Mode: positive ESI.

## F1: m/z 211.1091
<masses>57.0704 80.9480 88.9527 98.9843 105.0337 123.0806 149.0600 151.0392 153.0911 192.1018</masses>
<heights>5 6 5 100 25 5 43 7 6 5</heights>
<ann>"C4H9+ loss of C4H11O4P" "" "" "H4O4P+ loss of C8H16" "" "C8H11O+ loss of H9O3P" "" "" "" ""</ann>
Assignment: Best ion formula, uncertain: C8H20O4P+. Class: Organic phosphoric acids and derivatives. Eluted at 307 s.
Ranked candidates for C8H19O4P [M+H]+: Di-n-butyl phosphate, CCCCOP(=O)(O)OCCCC, p=0.30 | not listed, p=0.70

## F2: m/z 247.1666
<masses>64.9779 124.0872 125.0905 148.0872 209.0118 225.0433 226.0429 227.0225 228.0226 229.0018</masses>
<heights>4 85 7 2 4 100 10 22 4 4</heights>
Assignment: Best ion formula, uncertain: C12H19N6+. The call may need more than this one scan. Much of the strong signal is not assigned to this ion. Eluted at 337 s.

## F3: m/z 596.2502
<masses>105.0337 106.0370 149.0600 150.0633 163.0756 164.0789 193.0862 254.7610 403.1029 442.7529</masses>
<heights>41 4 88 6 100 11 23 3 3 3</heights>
<ann>"C7H5O+" "" "C9H9O2+" "" "C10H11O2+" "" "C11H13O3+" "" "" ""</ann>
Assignment: Ion C32H38NO10+, likely [M+NH4]+ of C32H34O10; structure open. Eluted at 349 s.

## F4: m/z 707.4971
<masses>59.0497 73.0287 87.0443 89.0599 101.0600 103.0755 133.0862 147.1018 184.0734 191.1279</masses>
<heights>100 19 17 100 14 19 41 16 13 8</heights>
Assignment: By mass alone: 147.1018 C7H15O3+, 133.0862 C6H13O3+, 103.0755 C5H11O2+, 101.0600 C5H9O2+, 89.0599 C4H9O2+, 87.0443 C4H7O2+, 73.0287 C3H5O2+, 59.0497 C3H7O+. Ranked ion formulas (unconfirmed): C37H71O12+ (score 0.19, explains 100%); C36H72N2O9P+ (score 0.14, explains 100%). Eluted at 371 s.

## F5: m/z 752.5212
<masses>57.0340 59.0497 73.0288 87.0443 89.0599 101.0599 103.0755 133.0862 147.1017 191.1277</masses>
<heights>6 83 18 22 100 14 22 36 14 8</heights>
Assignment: By mass alone: 147.1017 C7H15O3+, 133.0862 C6H13O3+, 103.0755 C5H11O2+, 101.0599 C5H9O2+, 89.0599 C4H9O2+, 87.0443 C4H7O2+, 73.0288 C3H5O2+, 59.0497 C3H7O+, 57.0340 C3H5O+. Eluted at 390 s.

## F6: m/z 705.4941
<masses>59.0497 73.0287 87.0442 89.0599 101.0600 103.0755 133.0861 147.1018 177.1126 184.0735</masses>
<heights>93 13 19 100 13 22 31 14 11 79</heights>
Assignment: Ranked ion formulas (unconfirmed): C41H69O9+ (score 0.83, explains 93%). If right, neutral C41H68O9, [M+H]+. Assuming C41H69O9+: fragment formulas: 147.1018 C7H15O3+, 103.0755 C5H11O2+, 101.0600 C5H9O2+, 87.0442 C4H7O2+, 73.0287 C3H5O2+, 59.0497 C3H7O+. Eluted at 398 s.

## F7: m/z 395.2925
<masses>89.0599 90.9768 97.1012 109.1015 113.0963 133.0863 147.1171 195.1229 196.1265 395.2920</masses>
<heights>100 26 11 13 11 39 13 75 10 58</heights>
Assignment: Best ion formula, uncertain: C25H40NaO2+. This ion alone may not settle the call. Eluted at 403 s.

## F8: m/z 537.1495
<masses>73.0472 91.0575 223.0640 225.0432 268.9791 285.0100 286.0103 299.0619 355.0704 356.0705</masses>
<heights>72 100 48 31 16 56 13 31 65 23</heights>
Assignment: Reads as siloxane background ion. Eluted at 407 s.

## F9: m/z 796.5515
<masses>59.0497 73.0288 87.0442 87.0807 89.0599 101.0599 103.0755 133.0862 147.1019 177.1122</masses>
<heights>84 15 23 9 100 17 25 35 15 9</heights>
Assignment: By mass alone: 147.1019 C7H15O3+, 133.0862 C6H13O3+, 103.0755 C5H11O2+, 101.0599 C5H9O2+, 89.0599 C4H9O2+, 87.0807 C5H11O+, 87.0442 C4H7O2+, 73.0288 C3H5O2+, 59.0497 C3H7O+. Eluted at 414 s.

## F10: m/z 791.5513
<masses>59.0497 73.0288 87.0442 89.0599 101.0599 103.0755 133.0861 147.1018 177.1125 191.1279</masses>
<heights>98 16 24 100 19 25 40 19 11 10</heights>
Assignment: By mass alone: 147.1018 C7H15O3+, 133.0861 C6H13O3+, 103.0755 C5H11O2+, 101.0599 C5H9O2+, 89.0599 C4H9O2+, 87.0442 C4H7O2+, 73.0288 C3H5O2+, 59.0497 C3H7O+. Eluted at 418 s.

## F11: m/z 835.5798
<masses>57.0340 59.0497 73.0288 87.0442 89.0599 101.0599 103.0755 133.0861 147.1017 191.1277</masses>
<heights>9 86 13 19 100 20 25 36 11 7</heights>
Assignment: By mass alone: 147.1017 C7H15O3+, 133.0861 C6H13O3+, 103.0755 C5H11O2+, 101.0599 C5H9O2+, 89.0599 C4H9O2+, 87.0442 C4H7O2+, 73.0288 C3H5O2+, 59.0497 C3H7O+, 57.0340 C3H5O+. Eluted at 421 s.

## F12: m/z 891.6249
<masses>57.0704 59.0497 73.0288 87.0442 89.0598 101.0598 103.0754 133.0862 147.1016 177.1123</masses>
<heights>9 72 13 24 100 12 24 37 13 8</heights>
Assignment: By mass alone: 147.1016 C7H15O3+, 133.0862 C6H13O3+, 103.0754 C5H11O2+, 101.0598 C5H9O2+, 89.0598 C4H9O2+, 87.0442 C4H7O2+, 73.0288 C3H5O2+, 59.0497 C3H7O+, 57.0704 C4H9+. Eluted at 428 s.

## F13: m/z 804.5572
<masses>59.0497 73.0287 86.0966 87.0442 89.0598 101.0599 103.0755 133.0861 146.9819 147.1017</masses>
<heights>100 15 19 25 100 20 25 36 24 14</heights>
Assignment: By mass alone: 147.1017 C7H15O3+, 133.0861 C6H13O3+, 103.0755 C5H11O2+, 101.0599 C5H9O2+, 89.0598 C4H9O2+, 87.0442 C4H7O2+, 86.0966 C5H12N+, 73.0287 C3H5O2+, 59.0497 C3H7O+. Eluted at 434 s.

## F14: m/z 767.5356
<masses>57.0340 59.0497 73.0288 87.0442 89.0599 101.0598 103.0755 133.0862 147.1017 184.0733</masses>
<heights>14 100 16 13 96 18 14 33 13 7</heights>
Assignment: By mass alone: 147.1017 C7H15O3+, 133.0862 C6H13O3+, 103.0755 C5H11O2+, 101.0598 C5H9O2+, 89.0599 C4H9O2+, 87.0442 C4H7O2+, 73.0288 C3H5O2+, 59.0497 C3H7O+, 57.0340 C3H5O+. Eluted at 441 s.

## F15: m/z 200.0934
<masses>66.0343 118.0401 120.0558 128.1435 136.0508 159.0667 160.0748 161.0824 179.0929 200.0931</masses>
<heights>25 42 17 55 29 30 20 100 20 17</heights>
<ann>"C4H4N+ loss of C6H6N4" "C6H4N3+ loss of C4H6N2" "C6H6N3+ loss of C4H4N2" "" "" "C8H7N4+ loss of C2H3N" "C8H8N4+•" "C8H9N4+ loss of C2HN" "" "C10H10N5+ precursor"</ann>
Assignment: Best ion formula, uncertain: C10H10N5+. This ion alone may not settle the call. Eluted at 448 s.

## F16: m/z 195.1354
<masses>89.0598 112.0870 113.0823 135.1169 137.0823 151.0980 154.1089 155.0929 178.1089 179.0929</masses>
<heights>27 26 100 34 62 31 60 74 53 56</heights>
<ann>"" "C5H10N3+ loss of C3H5N3" "C4H9N4+ loss of C4H6N2" "" "C6H9N4+ loss of C2H6N2" "C7H11N4+ loss of CH4N2" "C6H12N5+ loss of C2H3N" "" "C8H12N5+ loss of NH3" ""</ann>
Assignment: Best ion formula, uncertain: C8H15N6+. Eluted at 449 s.

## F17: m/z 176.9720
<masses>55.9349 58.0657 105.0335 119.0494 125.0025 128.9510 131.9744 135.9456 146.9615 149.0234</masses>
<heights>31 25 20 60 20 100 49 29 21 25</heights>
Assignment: Likely iron adduct ion: FeC3H7NO4+. Eluted at 580 s.

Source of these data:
Mass spectrometer: Q Exactive
Run details: run type: blank; method: C18 positive mode DDA Q Exactive
Title: Maternal Infant Mouse Antibiotics
Keywords: antibiotics, milk
